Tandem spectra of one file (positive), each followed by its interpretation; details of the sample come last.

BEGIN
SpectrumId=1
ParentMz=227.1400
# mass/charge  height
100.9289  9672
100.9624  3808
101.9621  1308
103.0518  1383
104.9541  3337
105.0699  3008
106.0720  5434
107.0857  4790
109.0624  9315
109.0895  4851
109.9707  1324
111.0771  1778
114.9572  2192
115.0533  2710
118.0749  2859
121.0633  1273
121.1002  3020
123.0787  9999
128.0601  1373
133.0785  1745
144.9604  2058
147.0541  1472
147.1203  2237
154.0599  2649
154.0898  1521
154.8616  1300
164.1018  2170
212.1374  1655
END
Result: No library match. No formula scored well. Low-mass fragments fit 107.0857 C8H11+, 105.0699 C8H9+. RT = 14.0 min

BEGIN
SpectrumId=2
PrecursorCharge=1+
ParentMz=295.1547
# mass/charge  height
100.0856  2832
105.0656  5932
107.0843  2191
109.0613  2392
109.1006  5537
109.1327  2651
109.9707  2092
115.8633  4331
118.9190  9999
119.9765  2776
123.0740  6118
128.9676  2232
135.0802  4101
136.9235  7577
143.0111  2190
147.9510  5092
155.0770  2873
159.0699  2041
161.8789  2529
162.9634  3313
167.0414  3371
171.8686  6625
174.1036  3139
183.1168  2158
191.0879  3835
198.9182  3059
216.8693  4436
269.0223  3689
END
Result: Ion formula probably C16H23O5+. A better scan would help confirm this. Much of the strong signal is not assigned to this ion. RT = 14.1 min

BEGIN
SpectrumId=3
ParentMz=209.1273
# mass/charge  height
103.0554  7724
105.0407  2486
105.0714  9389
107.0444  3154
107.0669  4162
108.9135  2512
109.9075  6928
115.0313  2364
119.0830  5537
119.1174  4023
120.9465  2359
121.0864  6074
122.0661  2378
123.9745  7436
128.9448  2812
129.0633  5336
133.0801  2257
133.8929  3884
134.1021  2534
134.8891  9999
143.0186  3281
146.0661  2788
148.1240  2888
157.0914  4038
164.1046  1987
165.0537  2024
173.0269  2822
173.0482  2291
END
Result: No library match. No formula scored well. Neutral losses: CH3NO to 164.1046. Low-mass fragments fit 119.1174 C5H15N2O+. RT = 14.2 min

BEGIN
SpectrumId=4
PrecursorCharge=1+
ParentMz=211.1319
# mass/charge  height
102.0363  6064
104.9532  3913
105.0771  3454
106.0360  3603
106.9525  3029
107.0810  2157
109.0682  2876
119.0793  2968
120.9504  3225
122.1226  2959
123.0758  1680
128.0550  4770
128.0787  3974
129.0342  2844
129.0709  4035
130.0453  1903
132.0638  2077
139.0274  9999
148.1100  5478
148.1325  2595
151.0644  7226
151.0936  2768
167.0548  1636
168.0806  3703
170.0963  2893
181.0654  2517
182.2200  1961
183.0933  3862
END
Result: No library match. No formula scored well. Low-mass fragments fit 148.1325 C7H18NO2+. RT = 14.2 min

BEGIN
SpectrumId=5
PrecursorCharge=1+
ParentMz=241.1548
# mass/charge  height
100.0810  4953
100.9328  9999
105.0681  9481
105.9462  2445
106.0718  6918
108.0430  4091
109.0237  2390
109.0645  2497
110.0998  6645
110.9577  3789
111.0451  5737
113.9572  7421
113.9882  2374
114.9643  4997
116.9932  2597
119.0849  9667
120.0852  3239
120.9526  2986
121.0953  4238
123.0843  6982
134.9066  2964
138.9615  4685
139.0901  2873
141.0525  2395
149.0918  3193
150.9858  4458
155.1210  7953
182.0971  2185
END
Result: Ion formula probably C12H21N2O3+. Much of the strong signal is not assigned to this ion. RT = 14.4 min

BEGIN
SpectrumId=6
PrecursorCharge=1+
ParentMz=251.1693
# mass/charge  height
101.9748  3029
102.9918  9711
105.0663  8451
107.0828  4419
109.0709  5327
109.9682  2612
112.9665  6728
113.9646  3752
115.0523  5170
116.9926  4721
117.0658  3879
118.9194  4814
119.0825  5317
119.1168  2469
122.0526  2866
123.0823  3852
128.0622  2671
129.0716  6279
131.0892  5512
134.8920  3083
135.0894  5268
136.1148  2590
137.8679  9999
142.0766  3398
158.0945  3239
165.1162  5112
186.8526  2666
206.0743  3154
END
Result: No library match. No formula scored well. RT = 14.4 min

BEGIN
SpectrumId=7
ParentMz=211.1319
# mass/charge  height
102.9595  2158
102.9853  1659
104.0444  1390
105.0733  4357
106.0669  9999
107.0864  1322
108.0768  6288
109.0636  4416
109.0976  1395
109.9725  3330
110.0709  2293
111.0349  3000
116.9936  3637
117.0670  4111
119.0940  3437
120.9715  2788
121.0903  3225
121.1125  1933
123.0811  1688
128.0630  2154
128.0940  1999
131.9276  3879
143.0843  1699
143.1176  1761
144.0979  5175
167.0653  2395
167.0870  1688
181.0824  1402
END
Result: Possibly a dimer of the ion at 106.0669. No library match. No formula scored well. Low-mass fragments fit 107.0864 C8H11+. RT = 14.5 min

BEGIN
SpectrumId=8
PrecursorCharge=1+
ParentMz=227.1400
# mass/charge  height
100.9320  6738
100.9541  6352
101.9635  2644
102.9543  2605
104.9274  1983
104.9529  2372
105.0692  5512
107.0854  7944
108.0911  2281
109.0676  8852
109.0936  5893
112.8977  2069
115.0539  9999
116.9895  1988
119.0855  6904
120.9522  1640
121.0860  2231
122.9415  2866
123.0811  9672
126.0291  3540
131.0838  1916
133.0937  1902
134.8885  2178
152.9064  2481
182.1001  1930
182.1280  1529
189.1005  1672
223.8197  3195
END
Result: Ion formula probably C11H19N2O3+. Much of the strong signal is not assigned to this ion. RT = 14.8 min

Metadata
Listed for the study as a whole: rat, mouse
Instrument: 6530 QTOF/MS
Preparation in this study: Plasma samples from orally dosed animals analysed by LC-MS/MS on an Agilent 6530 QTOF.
Time: 2 h
Material: plasma
Study: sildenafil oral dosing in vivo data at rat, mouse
Keywords: sildenafil, in vivo, oral dosing, rat, mouse
Accession: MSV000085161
